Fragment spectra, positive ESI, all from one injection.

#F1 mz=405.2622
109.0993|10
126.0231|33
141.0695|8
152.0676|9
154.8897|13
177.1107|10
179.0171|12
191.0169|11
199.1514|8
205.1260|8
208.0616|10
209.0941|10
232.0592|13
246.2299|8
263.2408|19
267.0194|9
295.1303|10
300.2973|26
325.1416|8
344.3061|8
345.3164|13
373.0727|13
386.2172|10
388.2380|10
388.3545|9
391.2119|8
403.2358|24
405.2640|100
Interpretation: Best ion formula, uncertain: C22H38NaO5+. Another ion of the same compound would help confirm this. Much of the strong signal is not assigned to this ion. RT 5.0 min.

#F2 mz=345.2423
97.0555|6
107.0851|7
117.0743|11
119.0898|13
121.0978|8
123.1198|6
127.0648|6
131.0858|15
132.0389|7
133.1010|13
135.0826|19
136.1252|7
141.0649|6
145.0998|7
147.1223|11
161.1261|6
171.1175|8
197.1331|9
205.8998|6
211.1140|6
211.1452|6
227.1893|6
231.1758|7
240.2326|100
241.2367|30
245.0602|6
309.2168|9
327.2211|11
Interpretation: Best ion formula, uncertain: C22H33O3+. Much of the strong signal is not assigned to this ion. RT 4.9 min.

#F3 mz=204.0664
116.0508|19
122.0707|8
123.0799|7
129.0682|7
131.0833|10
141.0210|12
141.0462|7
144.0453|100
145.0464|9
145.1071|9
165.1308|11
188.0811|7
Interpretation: Neutral losses: C2H4O2 to 144.0453. Tentative formulas, best first: C11H10NO3+ (score 0.76, explains 41%). Under C11H10NO3+: main product ions: 144.0453 C9H6NO+, 116.0508 C8H6N+. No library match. RT 3.9 min.

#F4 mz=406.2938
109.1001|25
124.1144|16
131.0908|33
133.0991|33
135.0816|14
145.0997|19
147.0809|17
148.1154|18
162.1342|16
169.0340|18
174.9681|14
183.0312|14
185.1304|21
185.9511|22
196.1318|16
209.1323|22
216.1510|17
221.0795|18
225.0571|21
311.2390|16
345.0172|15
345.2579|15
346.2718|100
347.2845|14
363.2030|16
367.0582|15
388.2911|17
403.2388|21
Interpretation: Best ion formula, uncertain: C24H40NO4+. Much of the strong signal is not assigned to this ion. RT 4.8 min.

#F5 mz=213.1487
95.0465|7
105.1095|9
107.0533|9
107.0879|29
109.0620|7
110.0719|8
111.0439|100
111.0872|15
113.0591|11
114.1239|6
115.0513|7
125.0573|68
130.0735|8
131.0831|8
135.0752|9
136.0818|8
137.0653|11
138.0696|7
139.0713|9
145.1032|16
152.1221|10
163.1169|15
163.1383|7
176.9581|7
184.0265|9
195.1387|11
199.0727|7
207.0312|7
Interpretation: Composition C12H21O3+; not identified further. Much of the strong signal is not assigned to this ion. RT 5.5 min.

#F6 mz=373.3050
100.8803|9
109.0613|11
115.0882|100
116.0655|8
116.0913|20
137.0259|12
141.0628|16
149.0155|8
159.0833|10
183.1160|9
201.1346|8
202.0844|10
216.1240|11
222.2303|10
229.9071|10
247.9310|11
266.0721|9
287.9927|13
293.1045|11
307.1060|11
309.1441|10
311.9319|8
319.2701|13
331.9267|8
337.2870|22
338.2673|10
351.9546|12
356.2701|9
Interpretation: Neutral losses: H2O + NH3 to 338.2673. No formula scored well. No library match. RT 5.0 min.

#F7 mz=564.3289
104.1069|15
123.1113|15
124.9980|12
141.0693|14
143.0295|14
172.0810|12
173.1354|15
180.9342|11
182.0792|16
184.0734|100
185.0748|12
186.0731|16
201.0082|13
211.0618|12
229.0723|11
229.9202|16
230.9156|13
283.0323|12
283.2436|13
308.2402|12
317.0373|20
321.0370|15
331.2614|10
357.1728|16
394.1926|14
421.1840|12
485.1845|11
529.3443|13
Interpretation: Best ion formula, uncertain: C27H51NO9P+. RT 4.8 min.

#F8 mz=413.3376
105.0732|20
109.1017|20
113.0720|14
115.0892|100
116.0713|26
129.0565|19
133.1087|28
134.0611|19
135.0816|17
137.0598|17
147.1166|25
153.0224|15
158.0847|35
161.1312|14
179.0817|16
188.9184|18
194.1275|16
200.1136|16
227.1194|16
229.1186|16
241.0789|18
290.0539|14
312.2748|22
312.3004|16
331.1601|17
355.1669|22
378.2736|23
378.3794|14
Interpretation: By mass alone: 135.0816 C9H11O+, 116.0713 C5H10NO2+, 113.0720 C5H9N2O+, 109.1017 C8H13+. No formula scored well. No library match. RT 5.5 min.

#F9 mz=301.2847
115.0581|5
117.0740|4
118.0753|6
123.1178|4
145.1017|3
159.1129|6 <C7H15N2O2+ loss of C10H22>
165.1625|5 <C12H21+ loss of C5H16N2O2>
166.0863|5
183.0515|7
183.1746|10 <C12H23O+ loss of C5H14N2O>
185.1298|5
189.0444|3
219.1566|4
240.2329|100 <C15H30NO+ loss of C2H7NO>
241.2341|10
242.2340|8
Interpretation: [M+H]+ of C17H36N2O2; a weak lead is lauramidopropyl dimethylamine oxide, CCCCCCCCCCCC(=O)NCCC[N+](C)(C)[O-] or something close to it. Confidence 0.57. RT 5.0 min.
Structure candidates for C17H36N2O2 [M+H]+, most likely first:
lauramidopropyl dimethylamine oxide, CCCCCCCCCCCC(=O)NCCC[N+](C)(C)[O-] 0.57
something else 0.43

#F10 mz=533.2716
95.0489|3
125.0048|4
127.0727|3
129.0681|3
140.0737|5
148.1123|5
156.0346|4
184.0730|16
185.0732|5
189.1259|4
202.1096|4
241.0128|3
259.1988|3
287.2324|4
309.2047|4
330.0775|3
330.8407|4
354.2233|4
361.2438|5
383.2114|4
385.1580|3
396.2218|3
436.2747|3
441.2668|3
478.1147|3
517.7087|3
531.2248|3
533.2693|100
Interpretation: By mass alone: 148.1123 C10H14N+. No formula scored well. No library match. RT 5.6 min.

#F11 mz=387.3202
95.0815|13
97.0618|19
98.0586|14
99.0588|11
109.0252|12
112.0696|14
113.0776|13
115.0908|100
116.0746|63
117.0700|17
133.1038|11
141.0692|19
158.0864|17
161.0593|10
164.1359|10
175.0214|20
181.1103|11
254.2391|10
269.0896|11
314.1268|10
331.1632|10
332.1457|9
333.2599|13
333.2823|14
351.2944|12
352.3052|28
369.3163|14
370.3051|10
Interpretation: Best ion formula, uncertain: C21H43N2O4+. Much of the strong signal is not assigned to this ion. RT 5.3 min.

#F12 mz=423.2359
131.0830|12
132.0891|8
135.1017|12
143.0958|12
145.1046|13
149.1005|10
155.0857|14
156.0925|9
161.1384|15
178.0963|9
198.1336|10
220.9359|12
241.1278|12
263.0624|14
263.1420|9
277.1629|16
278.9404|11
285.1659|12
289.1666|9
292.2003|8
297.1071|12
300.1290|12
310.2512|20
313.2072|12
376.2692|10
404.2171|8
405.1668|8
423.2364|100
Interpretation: By mass alone: 155.0857 C12H11+, 135.1017 C6H15O3+. No formula scored well. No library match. RT 5.3 min.

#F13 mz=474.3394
95.0871|4
97.0645|6 <C6H9O+>
109.1010|8 <C8H13+>
121.1013|5 <C9H13+>
133.1032|14
135.0907|4
135.1205|6
147.1151|5
159.1131|4
165.1620|6
207.2051|4
224.2427|5
233.2296|4
244.1215|4
262.1201|5
264.2742|5
271.0924|4
276.2694|19 <C19H34N+ loss of C6H14O7>
291.2245|4
294.2805|100 <C19H36NO+ loss of C6H12O6>
295.2827|27
319.2793|5
327.1444|4
354.9850|4
390.2111|4
457.2839|4
457.3307|5
474.3439|4 <C25H48NO7+ precursor>
Interpretation: Best ion formula, uncertain: C25H48NO7+. This scan alone may not settle the call. Confidence 0.80. RT 5.2 min.

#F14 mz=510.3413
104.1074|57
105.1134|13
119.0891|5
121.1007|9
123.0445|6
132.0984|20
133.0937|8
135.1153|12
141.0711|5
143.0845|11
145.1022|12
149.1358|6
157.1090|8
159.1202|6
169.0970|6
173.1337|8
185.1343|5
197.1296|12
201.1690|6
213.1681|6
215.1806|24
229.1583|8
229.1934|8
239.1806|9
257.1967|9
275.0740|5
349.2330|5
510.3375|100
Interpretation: By mass alone: 173.1337 C13H17+, 145.1022 C11H13+, 141.0711 C11H9+, 104.1074 C5H14NO+. No formula scored well. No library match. RT 5.5 min.

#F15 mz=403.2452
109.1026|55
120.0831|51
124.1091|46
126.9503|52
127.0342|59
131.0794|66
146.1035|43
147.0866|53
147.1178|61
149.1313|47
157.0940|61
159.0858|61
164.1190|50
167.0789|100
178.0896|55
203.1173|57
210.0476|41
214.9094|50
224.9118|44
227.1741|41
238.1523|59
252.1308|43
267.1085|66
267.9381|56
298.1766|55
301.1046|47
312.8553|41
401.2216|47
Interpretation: By mass alone: 147.1178 C11H15+, 109.1026 C8H13+. No formula scored well. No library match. RT 4.9 min.

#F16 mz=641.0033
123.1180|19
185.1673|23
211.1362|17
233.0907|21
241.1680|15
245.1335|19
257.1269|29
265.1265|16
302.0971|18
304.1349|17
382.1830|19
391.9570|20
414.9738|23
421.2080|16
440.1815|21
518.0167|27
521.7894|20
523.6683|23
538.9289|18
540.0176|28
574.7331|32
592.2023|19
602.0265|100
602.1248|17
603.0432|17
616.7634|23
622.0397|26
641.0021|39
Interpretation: By mass alone: 123.1180 C9H15+. No formula scored well. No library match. RT 3.2 min.

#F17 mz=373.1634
95.0500|20 <C6H7O+>
96.0519|12
97.0619|15 <C4H10NaO+>
107.0878|16
125.0571|70 <C5H10NaO2+>
127.0783|15
130.9958|17 <C2H4NaO5+>
139.0084|14
139.0621|18
143.0756|16
163.1107|57
165.0882|11 <C8H14NaO2+>
173.0968|13 <C12H13O+>
178.8883|12
181.1204|59 <C9H18NaO2+ loss of C10H8O4>
182.1309|13
188.0574|16
211.0541|14
227.0335|11 <C11H8NaO4+ loss of C8H18O2>
237.0744|10
243.9392|11
270.9773|24
288.9784|11
301.1007|12
301.2143|12
335.9368|11
370.9451|12
373.1628|100 <C19H26NaO6+ precursor>
Interpretation: Best ion formula, uncertain: C19H26NaO6+. This scan alone may not settle the call. Confidence 0.81. RT 4.2 min.

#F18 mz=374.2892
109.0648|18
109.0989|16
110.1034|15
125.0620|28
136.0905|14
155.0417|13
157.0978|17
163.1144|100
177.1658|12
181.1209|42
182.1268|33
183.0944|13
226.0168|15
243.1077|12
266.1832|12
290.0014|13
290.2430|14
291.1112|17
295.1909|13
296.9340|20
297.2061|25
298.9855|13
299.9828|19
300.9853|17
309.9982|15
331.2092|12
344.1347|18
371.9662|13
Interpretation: Best ion formula, uncertain: C20H40NO5+. Much of the strong signal is not assigned to this ion. RT 4.1 min.

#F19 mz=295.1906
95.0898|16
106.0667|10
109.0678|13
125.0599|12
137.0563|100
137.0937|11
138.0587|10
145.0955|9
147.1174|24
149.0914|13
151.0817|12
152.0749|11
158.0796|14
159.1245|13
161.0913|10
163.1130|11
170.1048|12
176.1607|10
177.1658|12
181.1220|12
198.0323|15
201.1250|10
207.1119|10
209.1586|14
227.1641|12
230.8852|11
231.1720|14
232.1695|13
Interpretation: C17H27O4+; most likely C17H26O4 as [M+H]+. No structure assigned. Much of the strong signal is not assigned to this ion. RT 4.9 min.

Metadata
Source: Oculina patagonica
Acquired on: maXis
This injection: setting: 20 °C; method: C18 reversed phase, ESI positive, maXis Q-TOF; material: coral tissue; treatment: uninfected control
Title: Metabolomes from O. patagonica - V. mediterranei - V. coralliilyticus co-cultures
Accession: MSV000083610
